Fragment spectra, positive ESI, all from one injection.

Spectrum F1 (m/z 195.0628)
79.055 ... 19 [C6H7+]
81.070 ... 14 [C6H9+]
84.081 ... 16
86.097 ... 23
89.060 ... 46 [C4H9O2+]
91.055 ... 11 [C7H7+]
93.070 ... 16 [C7H9+]
95.050 ... 14 [C6H7O+]
95.086 ... 14
102.055 ... 68
105.070 ... 249
106.073 ... 33
107.049 ... 37 [C7H7O+ (CH5NaO3 lost)]
107.086 ... 10
109.066 ... 14
111.044 ... 11 [C6H7O2+ (C2H5NaO2 lost)]
121.065 ... 34 [C8H9O+ (H3NaO3 lost)]
123.081 ... 16
133.065 ... 86
133.086 ... 12
134.097 ... 51
135.044 ... 114 [C8H7O2+ (H5NaO2 lost)]
135.081 ... 11
136.049 ... 19
137.060 ... 19 [C8H9O2+ (H3NaO2 lost)]
138.056 ... 11
138.068 ... 37 [C8H10O2+•]
148.112 ... 19
149.098 ... 9
150.091 ... 115
151.075 ... 40
172.954 ... 14
178.125 ... 19
179.069 ... 44
179.118 ... 11
195.063 ... 1000 [precursor]
Annotation: C8H12NaO4+; most likely C8H12O4 as [M+Na]+. No structure assigned. This scan alone may not settle the call. Observed at 1.2 min.

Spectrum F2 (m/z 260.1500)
84.045 ... 242 [C4H6NO+]
84.081 ... 123 [C5H10N+]
86.061 ... 147 [C4H8NO+]
86.097 ... 1000 [C5H12N+]
87.045 ... 120 [C4H7O2+]
88.040 ... 167 [C3H6NO2+]
102.055 ... 88 [C4H8NO2+]
103.123 ... 100
105.070 ... 126 [C8H9+]
112.076 ... 96 [C6H10NO+]
114.055 ... 519 [C5H8NO2+]
116.071 ... 75 [C5H10NO2+]
121.065 ... 64 [C8H9O+]
130.050 ... 161 [C5H8NO3+]
132.102 ... 512 [C6H14NO2+]
142.050 ... 417 [C6H8NO3+]
154.123 ... 67 [C9H16NO+]
160.060 ... 549 [C6H10NO4+]
184.133 ... 171 [C10H18NO2+ (C2H4O3 lost)]
191.023 ... 93
196.133 ... 106 [C11H18NO2+ (CH2O2 + H2O lost)]
197.124 ... 96
197.133 ... 79
198.115 ... 123
200.128 ... 220 [C10H18NO3+ (C2H4O2 lost)]
202.144 ... 131 [C10H20NO3+ (C2H2O2 lost)]
209.033 ... 81
214.143 ... 285 [C11H20NO3+ (CH2O2 lost)]
216.160 ... 75 [C11H22NO3+ (CO2 lost)]
224.129 ... 83 [C12H18NO3+ (2 H2O lost)]
242.138 ... 94 [C12H20NO4+ (H2O lost)]
242.175 ... 119
244.118 ... 132 [C11H18NO5+ (CH4 lost)]
244.154 ... 85
245.092 ... 78
260.153 ... 379
Annotation: C12H22NO5+; most likely C12H21NO5 as [M+H]+. No structure assigned. Likely class: Carboxylic acids and derivatives. Observed at 1.2 min.

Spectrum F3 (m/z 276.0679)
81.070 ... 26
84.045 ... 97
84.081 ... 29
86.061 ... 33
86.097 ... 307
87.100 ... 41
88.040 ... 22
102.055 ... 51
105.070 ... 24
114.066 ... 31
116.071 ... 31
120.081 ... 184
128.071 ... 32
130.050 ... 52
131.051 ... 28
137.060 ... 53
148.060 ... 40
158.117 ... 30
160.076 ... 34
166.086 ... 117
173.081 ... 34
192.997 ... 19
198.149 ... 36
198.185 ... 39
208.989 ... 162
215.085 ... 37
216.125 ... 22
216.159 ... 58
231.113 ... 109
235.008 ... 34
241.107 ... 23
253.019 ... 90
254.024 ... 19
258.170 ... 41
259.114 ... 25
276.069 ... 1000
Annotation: Low-mass fragments fit 130.050 C5H8NO3+, 120.081 C8H10N+, 116.071 C5H10NO2+, 105.070 C8H9+, 102.055 C4H8NO2+, 88.040 C3H6NO2+, 86.061 C4H8NO+, 84.045 C4H6NO+, 81.070 C6H9+. Possible markers: 120.081 (phenylalanine immonium), 84.045 (glutamate or glutamine fragment). Observed at 1.1 min.

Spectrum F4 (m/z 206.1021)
81.070 ... 57 [C6H9+]
83.049 ... 31
86.097 ... 44 [C5H12N+]
94.066 ... 160 [C6H8N+]
98.976 ... 33
104.034 ... 36
105.034 ... 83 [C7H5O+]
107.049 ... 36
111.044 ... 152 [C6H7O2+ (C2H9NO3 lost)]
112.112 ... 32
124.112 ... 41
127.075 ... 28
129.055 ... 938 [C6H9O3+ (C2H7NO2 lost)]
130.058 ... 71
132.044 ... 44
135.044 ... 73 [C8H7O2+ (H9NO3 lost)]
136.075 ... 38
142.123 ... 77
144.138 ... 108
149.060 ... 41
152.107 ... 34
161.012 ... 55
161.071 ... 79
170.117 ... 32
171.065 ... 181 [C8H11O4+ (H2O + NH3 lost)]
178.050 ... 1000
179.022 ... 39
179.053 ... 126
184.969 ... 117
187.123 ... 46
188.071 ... 31
188.128 ... 70
189.064 ... 54
189.076 ... 93 [C8H13O5+ (NH3 lost)]
190.086 ... 88
190.122 ... 84
Annotation: Ion formula probably C8H16NO5+. Observed at 1.2 min.

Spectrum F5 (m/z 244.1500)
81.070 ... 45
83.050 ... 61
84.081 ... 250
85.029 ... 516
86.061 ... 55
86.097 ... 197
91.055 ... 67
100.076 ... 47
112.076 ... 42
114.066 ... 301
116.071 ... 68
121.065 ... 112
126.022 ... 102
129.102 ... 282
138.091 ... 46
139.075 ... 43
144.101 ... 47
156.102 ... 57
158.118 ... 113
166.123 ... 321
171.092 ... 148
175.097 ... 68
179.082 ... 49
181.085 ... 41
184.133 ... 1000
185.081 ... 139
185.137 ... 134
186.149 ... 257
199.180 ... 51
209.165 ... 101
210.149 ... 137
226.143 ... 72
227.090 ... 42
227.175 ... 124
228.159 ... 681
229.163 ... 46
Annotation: Low-mass fragments fit 114.066 C4H8N3O+, 86.097 C5H12N+, 86.061 C4H8NO+, 84.081 C5H10N+, 83.050 C5H7O+. Possible markers: 86.097 (leucine or isoleucine immonium), 84.081 (lysine or pipecolate immonium). Observed at 1.2 min.

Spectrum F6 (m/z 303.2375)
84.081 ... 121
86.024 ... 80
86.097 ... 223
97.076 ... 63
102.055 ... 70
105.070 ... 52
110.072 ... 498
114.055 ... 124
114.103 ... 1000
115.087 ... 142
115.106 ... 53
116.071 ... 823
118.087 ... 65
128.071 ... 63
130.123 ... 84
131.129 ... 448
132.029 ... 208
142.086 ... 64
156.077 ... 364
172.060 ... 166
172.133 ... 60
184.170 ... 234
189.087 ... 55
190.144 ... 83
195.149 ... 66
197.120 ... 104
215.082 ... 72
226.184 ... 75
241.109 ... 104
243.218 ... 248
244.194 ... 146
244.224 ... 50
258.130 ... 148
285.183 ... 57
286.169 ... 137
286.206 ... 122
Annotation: Neutral losses: C2H4O2 to 243.218. Low-mass fragments fit 131.129 C5H15N4+, 130.123 C7H16NO+, 128.071 C6H10NO2+, 118.087 C5H12NO2+, 116.071 C5H10NO2+, 115.087 C5H11N2O+, 114.103 C5H12N3+, 114.055 C5H8NO2+, 102.055 C4H8NO2+, 97.076 C5H9N2+, 86.097 C5H12N+, 86.024 C3H4NO2+, 84.081 C5H10N+. Possible markers: 86.097 (leucine or isoleucine immonium). Observed at 1.1 min.

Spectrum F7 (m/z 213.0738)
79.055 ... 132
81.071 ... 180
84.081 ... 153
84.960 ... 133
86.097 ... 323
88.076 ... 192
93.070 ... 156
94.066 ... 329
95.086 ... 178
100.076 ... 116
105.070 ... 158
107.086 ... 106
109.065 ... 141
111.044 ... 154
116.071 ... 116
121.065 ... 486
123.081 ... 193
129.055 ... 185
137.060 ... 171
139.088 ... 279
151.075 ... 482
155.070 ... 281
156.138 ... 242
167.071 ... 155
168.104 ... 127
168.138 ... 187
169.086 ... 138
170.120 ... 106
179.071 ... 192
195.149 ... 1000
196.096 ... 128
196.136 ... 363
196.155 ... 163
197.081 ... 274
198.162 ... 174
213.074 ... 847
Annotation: Low-mass fragments fit 129.055 C6H9O3+, 94.066 C6H8N+, 81.071 C6H9+. Observed at 1.2 min.

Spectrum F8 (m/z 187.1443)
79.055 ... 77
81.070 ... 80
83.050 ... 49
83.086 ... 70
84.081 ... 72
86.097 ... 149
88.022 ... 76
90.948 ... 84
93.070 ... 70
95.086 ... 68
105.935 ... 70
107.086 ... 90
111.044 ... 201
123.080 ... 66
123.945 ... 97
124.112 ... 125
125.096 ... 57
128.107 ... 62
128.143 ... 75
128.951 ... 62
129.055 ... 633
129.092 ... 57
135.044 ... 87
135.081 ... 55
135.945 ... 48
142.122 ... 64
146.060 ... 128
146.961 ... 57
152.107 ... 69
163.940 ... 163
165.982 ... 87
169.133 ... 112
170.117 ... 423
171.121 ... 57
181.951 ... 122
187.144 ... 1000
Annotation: Ion formula probably C9H19N2O2+. Observed at 1.2 min.

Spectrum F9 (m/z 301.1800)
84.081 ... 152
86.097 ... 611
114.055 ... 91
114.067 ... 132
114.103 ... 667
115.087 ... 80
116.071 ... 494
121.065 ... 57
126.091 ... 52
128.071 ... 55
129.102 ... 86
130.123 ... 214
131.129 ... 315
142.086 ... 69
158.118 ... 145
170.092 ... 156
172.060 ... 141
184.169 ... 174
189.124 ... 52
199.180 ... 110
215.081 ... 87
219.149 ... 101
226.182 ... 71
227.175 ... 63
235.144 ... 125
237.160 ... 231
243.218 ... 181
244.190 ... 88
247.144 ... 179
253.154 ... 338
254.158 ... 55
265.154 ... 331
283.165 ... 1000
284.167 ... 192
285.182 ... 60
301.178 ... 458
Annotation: Low-mass fragments fit 131.129 C5H15N4+, 130.123 C7H16NO+, 129.102 C6H13N2O+, 126.091 C7H12NO+, 121.065 C8H9O+, 115.087 C5H11N2O+, 114.103 C5H12N3+, 114.067 C4H8N3O+, 86.097 C5H12N+, 84.081 C5H10N+. Possible markers: 86.097 (leucine or isoleucine immonium), 84.081 (lysine or pipecolate immonium). Observed at 1.1 min.

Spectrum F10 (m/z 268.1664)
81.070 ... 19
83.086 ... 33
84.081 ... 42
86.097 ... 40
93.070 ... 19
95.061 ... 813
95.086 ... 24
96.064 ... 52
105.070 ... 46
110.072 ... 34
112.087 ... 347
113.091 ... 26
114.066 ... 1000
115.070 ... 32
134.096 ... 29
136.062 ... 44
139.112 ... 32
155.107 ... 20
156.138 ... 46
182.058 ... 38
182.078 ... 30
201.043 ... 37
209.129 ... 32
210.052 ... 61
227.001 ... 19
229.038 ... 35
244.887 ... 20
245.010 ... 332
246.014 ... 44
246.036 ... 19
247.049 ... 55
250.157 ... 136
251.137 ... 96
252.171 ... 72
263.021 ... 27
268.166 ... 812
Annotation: Neutral losses: H2O to 250.157. Formula candidates: C13H22N3O3+ 0.69. Top candidate: [M+H]+ of C13H21N3O3. Assuming C13H22N3O3+: fragment formulas: 156.138 C9H18NO+, 114.066 C4H8N3O+, 112.087 C5H10N3+, 105.070 C8H9+, 95.061 C5H7N2+, 86.097 C5H12N+, 84.081 C5H10N+. Observed at 1.2 min.

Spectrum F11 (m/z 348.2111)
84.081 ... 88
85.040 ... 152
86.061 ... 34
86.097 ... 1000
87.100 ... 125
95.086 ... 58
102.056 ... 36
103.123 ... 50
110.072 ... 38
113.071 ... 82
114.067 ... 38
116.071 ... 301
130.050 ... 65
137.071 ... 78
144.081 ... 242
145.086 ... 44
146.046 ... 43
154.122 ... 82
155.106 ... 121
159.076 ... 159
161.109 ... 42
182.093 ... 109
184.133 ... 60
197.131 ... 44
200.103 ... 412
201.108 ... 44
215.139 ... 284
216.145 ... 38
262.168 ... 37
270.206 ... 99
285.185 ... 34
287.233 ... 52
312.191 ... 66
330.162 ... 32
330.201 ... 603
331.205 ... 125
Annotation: Neutral losses: H2O to 330.201. Low-mass fragments fit 159.076 C6H11N2O3+, 144.081 C10H10N+, 130.050 C5H8NO3+, 116.071 C5H10NO2+, 113.071 C5H9N2O+, 95.086 C7H11+, 86.097 C5H12N+, 85.040 C3H5N2O+, 84.081 C5H10N+. Possible markers: 86.097 (leucine or isoleucine immonium). Observed at 1.2 min.

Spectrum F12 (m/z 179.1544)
79.055 ... 58 [C6H7+]
81.070 ... 45 [C6H9+ (C5H10N2 lost)]
84.081 ... 202 [C5H10N+ (C6H9N lost)]
86.097 ... 129 [C5H12N+ (C6H7N lost)]
91.055 ... 98 [C7H7+ (C4H12N2 lost)]
93.070 ... 75 [C7H9+ (C4H10N2 lost)]
95.050 ... 36
95.086 ... 37 [C7H11+ (C4H8N2 lost)]
105.070 ... 854 [C8H9+ (C3H10N2 lost)]
106.074 ... 65
107.049 ... 58
107.086 ... 48 [C8H11+ (C3H8N2 lost)]
109.076 ... 724 [C6H9N2+ (C5H10 lost)]
110.080 ... 46
111.969 ... 74
117.070 ... 77
119.049 ... 93
120.053 ... 36
121.065 ... 126
121.101 ... 66
124.051 ... 134
129.102 ... 62
133.065 ... 47
134.096 ... 135 [C9H12N+ (C2H7N lost)]
135.055 ... 61
135.081 ... 122
139.982 ... 87
142.061 ... 49
147.044 ... 38
155.975 ... 34
161.059 ... 35
162.054 ... 50
163.075 ... 58
174.985 ... 128
175.028 ... 47
179.154 ... 1000 [precursor]
Annotation: C11H19N2+; most likely C11H18N2 as [M+H]+. No structure assigned. Observed at 1.1 min.

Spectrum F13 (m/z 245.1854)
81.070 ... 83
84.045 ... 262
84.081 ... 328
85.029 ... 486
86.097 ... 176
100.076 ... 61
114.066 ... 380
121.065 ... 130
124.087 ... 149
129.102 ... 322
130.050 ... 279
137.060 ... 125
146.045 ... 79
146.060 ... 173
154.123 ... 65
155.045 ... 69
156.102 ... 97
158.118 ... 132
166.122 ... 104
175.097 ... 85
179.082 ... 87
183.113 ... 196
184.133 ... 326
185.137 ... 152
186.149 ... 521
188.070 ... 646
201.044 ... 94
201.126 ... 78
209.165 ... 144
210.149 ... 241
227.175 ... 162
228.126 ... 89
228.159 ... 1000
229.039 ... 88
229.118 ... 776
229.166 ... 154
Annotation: Neutral losses: NH3 to 228.159, H2O to 227.175, H2O + NH3 to 210.149, 2 H2O to 209.165. Low-mass fragments fit 158.118 C8H16NO2+, 154.123 C9H16NO+, 130.050 C5H8NO3+, 129.102 C6H13N2O+, 100.076 C5H10NO+, 86.097 C5H12N+, 85.029 C4H5O2+, 84.081 C5H10N+, 84.045 C4H6NO+, 81.070 C6H9+. Possible markers: 86.097 (leucine or isoleucine immonium), 84.081 (lysine or pipecolate immonium), 84.045 (glutamate or glutamine fragment). Observed at 1.2 min.

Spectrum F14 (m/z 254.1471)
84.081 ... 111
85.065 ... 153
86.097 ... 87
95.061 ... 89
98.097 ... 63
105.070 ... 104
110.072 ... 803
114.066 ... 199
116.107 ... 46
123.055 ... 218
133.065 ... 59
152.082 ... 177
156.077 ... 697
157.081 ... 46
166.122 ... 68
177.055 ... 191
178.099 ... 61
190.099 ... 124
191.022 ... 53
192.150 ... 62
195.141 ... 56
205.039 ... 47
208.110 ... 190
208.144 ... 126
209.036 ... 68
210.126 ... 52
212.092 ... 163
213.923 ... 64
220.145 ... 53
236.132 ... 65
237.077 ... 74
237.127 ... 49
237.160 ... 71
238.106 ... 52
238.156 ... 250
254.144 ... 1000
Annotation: Low-mass fragments fit 114.066 C4H8N3O+, 98.097 C6H12N+, 86.097 C5H12N+, 85.065 C5H9O+, 84.081 C5H10N+. Observed at 1.2 min.

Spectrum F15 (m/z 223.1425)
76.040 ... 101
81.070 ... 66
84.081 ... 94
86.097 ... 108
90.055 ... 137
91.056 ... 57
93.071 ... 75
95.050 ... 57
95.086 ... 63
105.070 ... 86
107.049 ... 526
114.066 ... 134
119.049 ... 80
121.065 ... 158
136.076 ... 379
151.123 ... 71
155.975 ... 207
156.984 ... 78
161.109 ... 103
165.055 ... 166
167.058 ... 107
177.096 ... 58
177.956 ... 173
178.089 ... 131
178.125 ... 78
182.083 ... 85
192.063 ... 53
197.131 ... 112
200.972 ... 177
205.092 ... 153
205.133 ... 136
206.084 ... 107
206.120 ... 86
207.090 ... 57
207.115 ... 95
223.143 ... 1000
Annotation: Neutral losses: H2O to 205.133. Low-mass fragments fit 151.123 C9H15N2+, 136.076 C8H10NO+, 121.065 C8H9O+, 107.049 C7H7O+, 105.070 C8H9+, 95.086 C7H11+, 90.055 C3H8NO2+, 86.097 C5H12N+, 84.081 C5H10N+, 81.070 C6H9+, 76.040 C2H6NO2+. Possible markers: 136.076 (tyrosine immonium), 86.097 (leucine or isoleucine immonium), 84.081 (lysine or pipecolate immonium). Observed at 1.1 min.

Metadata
Study organism: Homo sapiens
Acquired on: Q Exactive
Study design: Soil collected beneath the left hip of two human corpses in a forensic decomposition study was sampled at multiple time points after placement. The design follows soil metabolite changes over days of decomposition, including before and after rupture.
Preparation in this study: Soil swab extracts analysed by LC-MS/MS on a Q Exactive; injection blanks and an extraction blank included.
Treatment: corpse decomposition
Setting: pine forest
Health: post rupture
Material: soil beneath corpse left hip
Time: 14 days since placement
Title: Soil from Forensics Body Decomposition Project
Accession: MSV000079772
